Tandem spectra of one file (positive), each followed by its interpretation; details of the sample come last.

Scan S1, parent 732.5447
732.5481 100 [C36H78NO13+ (precursor)]
730.2438 1
715.5320 3
715.4704 1
715.3792 3
547.3320 13 [C24H51O13+]
545.5930 1
503.3074 1 [C22H47O12+]
309.1923 1 [C14H29O7+]
221.1362 1
177.1122 2 [C8H17O4+]
133.0860 4 [C6H13O3+]
89.0622 1
Ion C36H78NO13+, likely [M+NH4]+ of C36H74O13; structure open. Likely class: Organooxygen compounds. Retention 91 s.
Chance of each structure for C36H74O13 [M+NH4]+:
CCCCCCCCCCCCOCCOCCOCCOCCOCCOCCOCCOCCOCCOCCOCCOCCO, p=0.35
CCCCCCCCCCC(C)OCCOCCOCCOCCOCCOCCOCCOCCOCCOCCOCCOCCO (in silico), p=0.04
other, p=0.61

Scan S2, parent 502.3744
502.3725 100 [C27H52NO7+ (precursor)]
485.3453 49 [C27H49O7+ loss of NH3]
429.2839 10 [C23H41O7+ loss of C4H11N]
415.2663 2 [C22H39O7+ loss of C5H13N]
407.2790 3 [C24H39O5+ loss of C3H13NO2]
373.1821 1
359.2068 15 [C18H31O7+]
335.2583 3
315.1825 2 [C16H27O6+]
291.2309 6
277.2187 2
271.1526 1
247.2045 4 [C17H27O+]
233.1922 1
209.1167 2 [C12H17O3+]
177.1135 2
165.0924 4
147.0803 2
135.0829 2
133.0864 5
121.0634 3
89.0603 2
Ion C27H52NO7+, likely [M+NH4]+ of C27H48O7; structure open. Likely class: Benzene and substituted derivatives. Retention 93 s.
Chance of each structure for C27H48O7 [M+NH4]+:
CCCCCCC(C)(C)c1ccc(OCCOCCOCCOCCOCCOCCO)cc1, p=0.13
CCCCCCCCCc1ccc(OCCOCCOCCOCCOCCOCCO)cc1, p=0.12
other, p=0.75

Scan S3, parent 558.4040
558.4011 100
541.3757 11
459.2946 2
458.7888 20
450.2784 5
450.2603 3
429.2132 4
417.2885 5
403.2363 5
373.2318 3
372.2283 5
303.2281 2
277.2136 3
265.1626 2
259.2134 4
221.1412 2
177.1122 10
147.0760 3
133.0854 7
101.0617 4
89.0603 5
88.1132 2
Fragments with one fitting formula: 147.0760 C5H11N2O3+, 89.0603 C4H9O2+, 88.1132 C5H14N+. No formula scored well. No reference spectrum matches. Retention 93 s.

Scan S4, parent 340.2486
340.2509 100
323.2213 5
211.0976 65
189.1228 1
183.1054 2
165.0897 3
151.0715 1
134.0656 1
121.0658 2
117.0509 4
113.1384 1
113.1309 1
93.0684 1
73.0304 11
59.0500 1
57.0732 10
Candidate ion formulas, none certain: C19H34NO4+, score 0.79. The first would be C19H30O4 as [M+NH4]+. Under C19H34NO4+: assigned ions: 323.2213 C19H31O4+, 211.0976 C11H15O4+. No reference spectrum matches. Retention 94 s.

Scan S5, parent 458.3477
458.3477 100 [C25H48NO6+ (precursor)]
441.3218 49 [C25H45O6+ loss of NH3]
423.2779 2
385.2543 7
371.2452 3 [C20H35O6+ loss of C5H13N]
363.2559 3 [C22H35O4+ loss of C3H13NO2]
329.1966 8 [C17H29O6+]
329.1613 2
315.1804 23 [C16H27O6+]
291.2366 2
277.2173 5
247.2083 2
235.1763 1
233.1893 3 [C16H25O+]
209.1174 4 [C12H17O3+]
165.0899 5 [C10H13O2+]
147.1024 3 [C7H15O3+]
133.0860 3
121.0657 5 [C8H9O+]
103.0774 2
89.0616 2
59.0515 2
Tentatively COCCOCCOCCOCCOCCOc1ccc(C(C)(C)CC(C)(C)C)cc1 (C25H44O6, [M+NH4]+). Likely class: Benzene and substituted derivatives. Retention 95 s.
Chance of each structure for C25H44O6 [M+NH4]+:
COCCOCCOCCOCCOCCOc1ccc(C(C)(C)CC(C)(C)C)cc1, p=0.56
CCCCCCC(C)(C)c1ccc(OCCOCCOCCOCCOCCO)cc1, p=0.04
CCC(C)(C)CC(C)(C)c1ccc(OCCOCCOCCOCCOCCO)cc1 (in silico), p=0.03
other, p=0.37

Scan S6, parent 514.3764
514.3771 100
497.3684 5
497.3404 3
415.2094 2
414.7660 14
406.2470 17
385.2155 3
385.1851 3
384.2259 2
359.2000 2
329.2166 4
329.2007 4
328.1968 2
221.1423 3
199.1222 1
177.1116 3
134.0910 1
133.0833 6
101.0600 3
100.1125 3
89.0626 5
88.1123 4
Fragments with one fitting formula: 100.1125 C6H14N+, 88.1123 C5H14N+. No formula scored well. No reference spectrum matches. Retention 97 s.

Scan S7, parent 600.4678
600.4646 100 [C30H66NO10+ (precursor)]
583.4351 5
583.3178 1
583.3007 1
518.3116 5
471.1608 1
459.2398 2
415.2562 25 [C18H39O10+]
265.1782 1 [C16H25O3+]
265.1678 1
239.1499 1 [C10H23O6+]
221.1395 2 [C10H21O5+]
177.1108 7
133.0847 9
89.0609 3 [C4H9O2+]
[M+NH4]+ of C30H62O10; a weak lead is Polidocanol, CCCCCCCCCCCCOCCOCCOCCOCCOCCOCCOCCOCCOCCO or something close to it. Likely class: Organooxygen compounds. This scan alone may not settle the call. Retention 98 s.
Chance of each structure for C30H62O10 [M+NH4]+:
Polidocanol, CCCCCCCCCCCCOCCOCCOCCOCCOCCOCCOCCOCCOCCO, p=0.55
CCCCCCCCCCC(C)OCCOCCOCCOCCOCCOCCOCCOCCOCCO (in silico), p=0.04
other, p=0.41

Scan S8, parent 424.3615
424.3663 61 [C22H50NO6+ (precursor)]
407.3413 45
407.2758 9
407.2494 4
239.1498 100 [C10H23O6+]
195.1248 2
177.1124 5
155.0074 2
151.0941 2
133.0875 12
102.1245 4
89.0620 5
[M+NH4]+ of C22H46O6; probably Laureth-5, CCCCCCCCCCCCOCCOCCOCCOCCOCCO or a near isomer. Likely class: Organooxygen compounds. This scan alone may not settle the call. Retention 100 s.
Chance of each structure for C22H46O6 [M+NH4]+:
Laureth-5, CCCCCCCCCCCCOCCOCCOCCOCCOCCO, p=0.72
CCCCCCCC(C)CCCOCCOCCOCCOCCOCCO, p=0.03
CCCCCCCCCC(C)COCCOCCOCCOCCOCCO, p=0.03
CCCCCCCCC(C)CCOCCOCCOCCOCCOCCO, p=0.03
other, p=0.19

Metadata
Organism: Rattus norvegicus
Study design: Rats selectively bred for low (LCR) or high (HCR) running capacity were sampled at rest or after 10 minutes of exercise. Mitochondria isolated from gastrocnemius muscle were profiled by lipidomics-style LC-MS. The design compares exercise versus rest and the two lines.
Method: positive mode
Strain: low capacity runner (LCR)
Material: isolated skeletal muscle mitochondria (gastrocnemius)
Treatment: 10 minutes exercise
Project: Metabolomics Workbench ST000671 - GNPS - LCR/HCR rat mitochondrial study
Keywords: Metabolomics Workbench, ST000671, MS analysis
MassIVE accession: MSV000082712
